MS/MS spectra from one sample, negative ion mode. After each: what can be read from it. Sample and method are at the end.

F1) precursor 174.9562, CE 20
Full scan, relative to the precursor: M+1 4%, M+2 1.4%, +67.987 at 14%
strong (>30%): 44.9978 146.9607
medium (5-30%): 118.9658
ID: Reads as inorganic or metal-containing ion. Confidence 0.80. tR 518 s.

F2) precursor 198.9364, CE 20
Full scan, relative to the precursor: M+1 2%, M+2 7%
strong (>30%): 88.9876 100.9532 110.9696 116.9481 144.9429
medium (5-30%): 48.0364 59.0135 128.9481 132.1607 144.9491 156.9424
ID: Reads as inorganic or metal-containing ion. Confidence 0.80. tR 519 s.

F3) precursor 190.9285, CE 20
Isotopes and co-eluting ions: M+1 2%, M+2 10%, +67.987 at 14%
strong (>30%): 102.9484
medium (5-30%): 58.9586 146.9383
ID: Reads as inorganic or metal-containing ion. Confidence 0.80. tR 519 s.

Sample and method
Organism: Homo sapiens
Instrument: Thermo Orbitrap Fusion Lumos Tribrid
Preparation in this study: Metabolomics by HILIC and reversed-phase LC-MS on Orbitrap Fusion Lumos, positive and negative ionization modes.
Sample: treatment: untreated control; health: leukemia, short-term responder to CD19 CAR T therapy; method: reversed-phase negative mode; material: CAR-T cells; outcome: Short term responders
Data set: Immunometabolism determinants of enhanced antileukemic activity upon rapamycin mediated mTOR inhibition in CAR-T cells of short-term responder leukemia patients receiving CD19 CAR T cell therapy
